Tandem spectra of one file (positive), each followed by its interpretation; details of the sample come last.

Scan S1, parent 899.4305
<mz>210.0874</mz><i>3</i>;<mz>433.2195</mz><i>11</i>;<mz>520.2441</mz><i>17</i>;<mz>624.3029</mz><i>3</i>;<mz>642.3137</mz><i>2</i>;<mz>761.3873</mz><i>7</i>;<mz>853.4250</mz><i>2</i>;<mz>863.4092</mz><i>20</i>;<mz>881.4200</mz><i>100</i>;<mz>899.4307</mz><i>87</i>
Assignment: Ion formula probably C46H59N8O11+. Retention 257 s.
Fragment ions: 899.4307 C46H59N8O11+ precursor; 881.4200 C46H57N8O10+; 863.4092 C46H55N8O9+

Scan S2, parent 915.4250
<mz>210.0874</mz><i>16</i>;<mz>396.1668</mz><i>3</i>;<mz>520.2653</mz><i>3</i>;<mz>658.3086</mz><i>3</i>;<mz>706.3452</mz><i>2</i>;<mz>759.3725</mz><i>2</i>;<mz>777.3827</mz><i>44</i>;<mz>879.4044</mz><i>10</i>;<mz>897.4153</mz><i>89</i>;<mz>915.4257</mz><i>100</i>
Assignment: Ion C46H59N8O12+, likely [M+H]+ of C46H58N8O12; structure open. Retention 243 s.
Possible structures for C46H58N8O12 [M+H]+ (probability): CC(C=Cc1ccccc1)=CC=CC(C)C(O)C(O)C1NC(=O)CC(O)CNC(=O)CNC(=O)C(Cc2c[nH]c3ccccc23)NC(=O)CN(C)C(=O)CC2(O)NC(=O)CC2NC(=O)C1O (0.15); not listed (0.85)
Fragment ions: 915.4257 C46H59N8O12+ precursor; 897.4153 C46H57N8O11+; 879.4044 C46H55N8O10+; 210.0874 C9H12N3O3+

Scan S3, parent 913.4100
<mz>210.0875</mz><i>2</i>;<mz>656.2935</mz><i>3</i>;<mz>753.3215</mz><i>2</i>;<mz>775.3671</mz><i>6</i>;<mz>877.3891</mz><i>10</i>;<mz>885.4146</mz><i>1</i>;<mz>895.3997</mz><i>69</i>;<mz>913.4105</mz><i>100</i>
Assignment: Ion C46H57N8O12+, likely [M+H]+ of C46H56N8O12; structure open. A better scan would help confirm this. Retention 238 s.
Fragment ions: 913.4105 C46H57N8O12+ precursor; 895.3997 C46H55N8O11+; 877.3891 C46H53N8O10+

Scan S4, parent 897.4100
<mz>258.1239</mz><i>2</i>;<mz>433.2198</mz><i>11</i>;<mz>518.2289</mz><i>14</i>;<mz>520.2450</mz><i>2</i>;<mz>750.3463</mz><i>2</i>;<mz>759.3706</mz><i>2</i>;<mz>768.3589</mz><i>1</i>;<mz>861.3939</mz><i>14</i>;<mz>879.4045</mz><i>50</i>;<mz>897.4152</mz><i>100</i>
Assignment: Ion formula probably C46H57N8O11+. Another ion of the same compound would help confirm this. Retention 253 s.
Fragment ions: 897.4152 C46H57N8O11+ precursor; 879.4045 C46H55N8O10+; 861.3939 C46H53N8O9+

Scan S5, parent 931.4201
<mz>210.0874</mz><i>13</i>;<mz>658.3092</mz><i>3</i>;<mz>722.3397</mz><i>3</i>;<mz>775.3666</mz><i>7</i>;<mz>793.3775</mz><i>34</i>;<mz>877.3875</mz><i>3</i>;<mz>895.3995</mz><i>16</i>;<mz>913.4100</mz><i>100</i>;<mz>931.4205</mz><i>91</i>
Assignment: Neutral losses: H2O to 913.4100, 2 H2O to 895.3995. Retention 239 s.

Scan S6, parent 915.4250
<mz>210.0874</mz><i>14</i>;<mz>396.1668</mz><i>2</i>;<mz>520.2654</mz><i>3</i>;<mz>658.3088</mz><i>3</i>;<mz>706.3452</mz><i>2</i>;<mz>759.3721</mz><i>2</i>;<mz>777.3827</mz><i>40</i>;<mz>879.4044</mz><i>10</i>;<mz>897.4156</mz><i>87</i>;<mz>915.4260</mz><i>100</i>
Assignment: Ion C46H59N8O12+, likely [M+H]+ of C46H58N8O12; structure open. Retention 252 s.
Possible structures for C46H58N8O12 [M+H]+ (probability): CC(C=Cc1ccccc1)=CC=CC(C)C(O)C(O)C1NC(=O)CC(O)CNC(=O)CNC(=O)C(Cc2c[nH]c3ccccc23)NC(=O)CN(C)C(=O)CC2(O)NC(=O)CC2NC(=O)C1O (0.15); not listed (0.85)
Fragment ions: 915.4260 C46H59N8O12+ precursor; 897.4156 C46H57N8O11+; 879.4044 C46H55N8O10+; 210.0874 C9H12N3O3+

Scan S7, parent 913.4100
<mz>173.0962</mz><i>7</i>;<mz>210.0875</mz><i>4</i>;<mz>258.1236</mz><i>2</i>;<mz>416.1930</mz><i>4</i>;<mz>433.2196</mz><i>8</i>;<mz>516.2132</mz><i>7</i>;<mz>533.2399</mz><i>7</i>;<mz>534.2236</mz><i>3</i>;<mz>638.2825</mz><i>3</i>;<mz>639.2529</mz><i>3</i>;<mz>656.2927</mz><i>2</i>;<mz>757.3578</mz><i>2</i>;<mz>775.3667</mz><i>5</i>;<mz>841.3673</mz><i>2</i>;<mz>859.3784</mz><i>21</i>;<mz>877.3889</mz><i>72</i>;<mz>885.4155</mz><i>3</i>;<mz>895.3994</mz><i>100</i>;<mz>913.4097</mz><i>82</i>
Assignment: Ion C46H57N8O12+, likely [M+H]+ of C46H56N8O12; structure open. A better scan would help confirm this. Retention 255 s.
Fragment ions: 913.4097 C46H57N8O12+ precursor; 895.3994 C46H55N8O11+; 877.3889 C46H53N8O10+; 859.3784 C46H51N8O9+; 210.0875 C9H12N3O3+; 173.0962 C12H13O+

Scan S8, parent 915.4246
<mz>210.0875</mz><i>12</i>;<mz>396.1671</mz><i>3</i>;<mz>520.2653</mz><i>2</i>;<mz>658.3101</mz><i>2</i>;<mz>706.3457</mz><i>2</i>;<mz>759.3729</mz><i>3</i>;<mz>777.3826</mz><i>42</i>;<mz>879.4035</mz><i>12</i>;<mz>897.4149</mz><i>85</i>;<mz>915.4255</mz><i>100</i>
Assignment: Ion C46H59N8O12+, likely [M+H]+ of C46H58N8O12; structure open. Retention 247 s.
Possible structures for C46H58N8O12 [M+H]+ (probability): CC(C=Cc1ccccc1)=CC=CC(C)C(O)C(O)C1NC(=O)CC(O)CNC(=O)CNC(=O)C(Cc2c[nH]c3ccccc23)NC(=O)CN(C)C(=O)CC2(O)NC(=O)CC2NC(=O)C1O (0.15); not listed (0.85)
Fragment ions: 915.4255 C46H59N8O12+ precursor; 897.4149 C46H57N8O11+; 879.4035 C46H55N8O10+; 210.0875 C9H12N3O3+

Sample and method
Organism or sample type: Methylobacter tundripaludum
Acquired on: Q-Exactive
Study design: Non-targeted MS/MS screening of natural products from the methanotroph Methylobacter tundripaludum. Wild type, a knockout mutant and 15N-labelled cultures were analysed, along with chromatographic fractions for structure elucidation.
Preparation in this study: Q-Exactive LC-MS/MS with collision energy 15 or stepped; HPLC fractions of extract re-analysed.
Method: collision energy 15
Project: Methylobacter Natural Product Discovery
Keywords: Natural Products, Mass spectrometry, MS/MS, Discovery
